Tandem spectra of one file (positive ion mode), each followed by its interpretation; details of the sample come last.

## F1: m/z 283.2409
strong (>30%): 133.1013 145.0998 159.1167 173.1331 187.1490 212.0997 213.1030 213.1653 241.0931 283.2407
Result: Ion formula probably C21H31+. Another ion of the same compound would help confirm this. Some main peaks are unassigned, so the spectrum may be mixed. Eluted at 3.7 min.

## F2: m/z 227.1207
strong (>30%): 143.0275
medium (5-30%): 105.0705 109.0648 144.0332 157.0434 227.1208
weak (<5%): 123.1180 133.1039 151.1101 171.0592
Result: Tentative formulas, best first: C11H19N2OS+ (score 0.65, explains 64%). The first would be C11H18N2OS as [M+H]+. Assuming C11H19N2OS+: assigned ions: 171.0592 C7H11N2OS+, 157.0434 C6H9N2OS+, 143.0275 C5H7N2OS+, 133.1039 C7H17S+, 109.0648 C7H9O+, 105.0705 C8H9+. Eluted at 4.2 min.

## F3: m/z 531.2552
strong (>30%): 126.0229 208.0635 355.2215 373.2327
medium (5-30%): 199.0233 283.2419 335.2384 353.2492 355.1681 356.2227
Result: Ion formula probably C27H40NaO9+. Eluted at 3.7 min.
Peak assignments: 199.0233 = C8H7O6+; 283.2419 = C21H31+; 335.2384 = C24H31O+; 355.2215 = C21H32NaO3+; 373.2327 = C21H34NaO4+

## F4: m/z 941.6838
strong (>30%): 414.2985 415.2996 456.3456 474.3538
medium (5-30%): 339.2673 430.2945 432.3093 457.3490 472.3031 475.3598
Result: Ion formula probably C60H93O8+. Eluted at 5.4 min.
Peak assignments: 339.2673 = C24H35O+; 472.3031 = C25H44O8+•

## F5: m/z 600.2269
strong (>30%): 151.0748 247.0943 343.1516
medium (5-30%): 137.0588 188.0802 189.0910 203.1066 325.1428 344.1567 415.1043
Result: Ion formula probably C27H38NO14+. Eluted at 3.4 min.
Peak assignments: 137.0588 = C8H9O2+; 151.0748 = C9H11O2+; 189.0910 = C12H13O2+; 203.1066 = C13H15O2+; 247.0943 = C14H15O4+; 325.1428 = C20H21O4+; 343.1516 = C20H23O5+

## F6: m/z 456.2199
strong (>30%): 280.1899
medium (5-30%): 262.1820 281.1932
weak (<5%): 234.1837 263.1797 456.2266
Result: Ion formula probably C22H34NO9+. Eluted at 2.9 min.
Peak assignments: 234.1837 = C15H24NO+; 280.1899 = C16H26NO3+; 456.2266 = C22H34NO9+ precursor

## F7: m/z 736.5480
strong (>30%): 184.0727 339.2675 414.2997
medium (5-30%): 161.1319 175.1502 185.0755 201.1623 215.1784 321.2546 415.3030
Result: Fragments with one fitting formula: 161.1319 C12H17+. Eluted at 8.2 min.

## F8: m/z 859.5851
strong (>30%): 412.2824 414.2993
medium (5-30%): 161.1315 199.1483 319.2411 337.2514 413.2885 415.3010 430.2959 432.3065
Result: Fragments with one fitting formula: 161.1315 C12H17+. Eluted at 5.0 min.

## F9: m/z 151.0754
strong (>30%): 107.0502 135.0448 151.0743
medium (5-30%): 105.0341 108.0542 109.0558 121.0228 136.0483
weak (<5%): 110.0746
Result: Ion formula probably C9H11O2+. May be an in-source fragment. Eluted at 3.4 min.

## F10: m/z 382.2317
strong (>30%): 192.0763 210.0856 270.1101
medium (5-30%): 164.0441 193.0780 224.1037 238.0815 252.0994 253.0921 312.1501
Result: Tentative formulas, best first: C19H32N3O5+ (score 0.13, explains 65%). Eluted at 4.9 min.

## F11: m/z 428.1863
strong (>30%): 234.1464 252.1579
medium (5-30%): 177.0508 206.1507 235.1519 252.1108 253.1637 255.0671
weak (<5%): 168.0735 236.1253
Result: Ion formula probably C20H30NO9+. Eluted at 2.4 min.
Peak assignments: 252.1579 = C14H22NO3+

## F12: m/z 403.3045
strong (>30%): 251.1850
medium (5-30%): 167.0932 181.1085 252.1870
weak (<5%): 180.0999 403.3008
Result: Tentative formulas, best first: C23H39N4O2+ (score 0.29, explains 95%). Eluted at 7.4 min.

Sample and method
Source given for the study: animalia
Mass spectrometer: maXis
Preparation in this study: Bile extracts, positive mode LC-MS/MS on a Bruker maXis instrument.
Method: positive mode LC-MS/MS, maXis
Material: bile
Project: Bile Extracts from over 1600 animals Positive mode
Tags: Bile Acids, Animals, Bile Salts
